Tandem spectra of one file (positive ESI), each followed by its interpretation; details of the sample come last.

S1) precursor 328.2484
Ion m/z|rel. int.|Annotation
81.070|262|C6H9+
93.070|247|C7H9+
95.086|289|C7H11+
97.101|313|C7H13+
98.984|999|
99.080|563|C6H11O+
107.086|242|C8H11+
109.101|181|C8H13+
121.101|179|C9H13+
125.096|376|C8H13O+
133.101|215|C10H13+
151.112|433|C10H15O+
161.133|290|C12H17+
163.112|213|C11H15O+
179.143|321|C12H19O+
189.112|556|C9H17O4+
277.216|838|
295.226|213|
Interpretation: Composition C18H34NO4+; not identified further. Estimated probability 0.99. RT 280 s.

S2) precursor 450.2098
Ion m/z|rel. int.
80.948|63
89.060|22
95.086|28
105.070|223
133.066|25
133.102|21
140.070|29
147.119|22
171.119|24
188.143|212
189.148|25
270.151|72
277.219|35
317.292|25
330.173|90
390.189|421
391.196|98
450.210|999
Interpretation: Mass differences fit C2H4O2 to 390.189. Small ions: 105.070 C8H9+, 95.086 C7H11+, 89.060 C4H9O2+. No formula scored well. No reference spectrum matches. RT 270 s.

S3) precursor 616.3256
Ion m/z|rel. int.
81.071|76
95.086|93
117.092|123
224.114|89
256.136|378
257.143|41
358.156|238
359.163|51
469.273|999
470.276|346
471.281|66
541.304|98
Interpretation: Small ions: 95.086 C7H11+, 81.071 C6H9+. No formula scored well. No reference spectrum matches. RT 270 s.

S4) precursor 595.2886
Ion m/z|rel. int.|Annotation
79.054|100|C6H7+
81.070|222|C6H9+
93.070|132|C7H9+
95.086|226|C7H11+
105.070|44|C8H9+
107.086|96|C8H11+
109.101|116|C8H13+
119.085|48|C9H11+
121.101|85|C9H13+
135.117|57|C10H15+
335.220|41|
335.258|999|C21H35O3+
336.261|275|
Interpretation: Likely the lipid LPI 18:3 (C27H47O12P, [M+H]+). Estimated probability 0.72. RT 280 s.

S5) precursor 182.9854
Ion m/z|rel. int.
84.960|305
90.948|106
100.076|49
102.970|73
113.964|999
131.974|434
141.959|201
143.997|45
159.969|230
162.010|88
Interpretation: Likely inorganic or metal-containing ion. Estimated probability 0.80. RT 275 s.

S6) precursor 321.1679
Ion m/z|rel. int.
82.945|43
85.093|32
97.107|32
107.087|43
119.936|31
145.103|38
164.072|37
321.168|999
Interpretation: Tentative composition C16H26NaO5+. This scan alone may not settle the call. RT 273 s.

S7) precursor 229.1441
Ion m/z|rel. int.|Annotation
81.071|107|C6H9+
83.086|45|C6H11+
91.055|48|C7H7+
95.086|112|C7H11+
100.040|105|
109.101|999|C8H13+
110.105|56|
113.061|55|C6H9O2+
119.086|58|C9H11+
137.098|40|
148.089|117|C10H12O+•
155.109|101|
173.118|341|C9H17O3+
174.123|46|
229.143|453|C12H21O4+ precursor
Interpretation: C12H21O4+; most likely C12H20O4 as [M+H]+. No structure assigned. Estimated probability 0.90. RT 270 s.

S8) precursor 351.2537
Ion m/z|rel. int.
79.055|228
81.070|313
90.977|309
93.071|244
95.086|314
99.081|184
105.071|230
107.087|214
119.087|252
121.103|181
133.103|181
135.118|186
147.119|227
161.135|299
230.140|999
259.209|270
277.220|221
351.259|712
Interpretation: Small ions: 107.087 C8H11+, 99.081 C6H11O+, 95.086 C7H11+, 93.071 C7H9+, 81.070 C6H9+, 79.055 C6H7+. No formula scored well. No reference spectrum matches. RT 278 s.

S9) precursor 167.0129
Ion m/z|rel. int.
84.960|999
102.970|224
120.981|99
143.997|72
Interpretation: Likely inorganic or metal-containing ion. Estimated probability 0.80. RT 277 s.

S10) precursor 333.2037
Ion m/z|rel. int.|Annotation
79.054|109|C6H7+
81.070|250|C6H9+
83.086|42|C6H11+
91.055|65|C7H7+
93.070|170|C7H9+
95.086|269|C7H11+
98.985|50|
105.071|39|
107.086|82|C8H11+
109.101|124|C8H13+
119.087|39|
121.101|87|C9H13+
123.118|59|
133.103|40|
135.119|42|
145.103|21|
161.135|42|
333.203|999|C18H30NaO4+ precursor
Interpretation: Tentative composition C18H30NaO4+. Estimated probability 0.56. RT 279 s.

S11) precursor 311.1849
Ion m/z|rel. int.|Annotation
81.071|62|C6H9+
93.070|61|C7H9+
95.085|82|C7H11+
107.086|60|C8H11+
109.101|63|C8H13+
111.044|55|C6H7O2+
121.101|57|C9H13+
153.055|88|C8H9O3+
209.117|999|C12H17O3+
210.121|146|
237.112|781|C13H17O4+
238.116|139|
248.901|89|
255.123|144|C13H19O5+
266.911|59|
293.179|54|
293.216|77|
311.189|59|C17H27O5+ precursor
Interpretation: C17H27O5+; most likely C17H26O5 as [M+H]+. No structure assigned. Estimated probability 0.87. RT 274 s.

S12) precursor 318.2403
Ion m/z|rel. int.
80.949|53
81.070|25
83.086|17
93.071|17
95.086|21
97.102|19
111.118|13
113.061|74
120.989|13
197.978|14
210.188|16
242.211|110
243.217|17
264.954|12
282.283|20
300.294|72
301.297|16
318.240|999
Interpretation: Composition C18H33NNaO2+; not identified further. Another ion of the same compound would help confirm this. RT 277 s.

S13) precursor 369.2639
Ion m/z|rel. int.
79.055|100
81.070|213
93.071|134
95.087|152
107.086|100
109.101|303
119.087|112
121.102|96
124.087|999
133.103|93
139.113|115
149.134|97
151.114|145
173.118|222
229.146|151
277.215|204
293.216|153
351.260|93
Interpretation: Tentative composition C21H37O5+. Another ion of the same compound would help confirm this. RT 276 s.

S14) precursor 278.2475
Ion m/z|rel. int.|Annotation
79.055|135|C6H7+
80.948|214|
81.070|147|C6H9+
82.065|95|C5H8N+
91.054|153|C7H7+
93.070|186|C7H9+
95.086|144|C7H11+
105.070|105|C8H9+
107.050|108|
107.086|98|C8H11+
117.071|74|
121.101|115|C9H13+
149.024|96|
166.086|250|
219.057|87|
248.241|89|
260.237|81|C18H30N+
278.247|999|C18H32NO+ precursor
Interpretation: Composition C18H32NO+; not identified further. This scan alone may not settle the call. Estimated probability 0.95. RT 277 s.
Chance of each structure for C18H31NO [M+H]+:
Lepadin B, CCCCC=CC=CC1CCCC2NC(C)C(O)CC12 (7%)
other (93%)

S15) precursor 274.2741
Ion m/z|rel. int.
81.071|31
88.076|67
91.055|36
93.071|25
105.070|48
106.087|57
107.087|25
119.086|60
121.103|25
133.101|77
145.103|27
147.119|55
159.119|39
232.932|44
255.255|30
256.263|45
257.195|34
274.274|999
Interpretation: Composition C16H36NO2+; not identified further. This scan alone may not settle the call. RT 272 s.

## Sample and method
Organism: Zea mays
Acquired on: Q-Exactive
Preparation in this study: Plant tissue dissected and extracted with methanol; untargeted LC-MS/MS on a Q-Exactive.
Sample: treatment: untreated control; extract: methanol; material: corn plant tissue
Dataset: Corn-Bacillus Interaction V
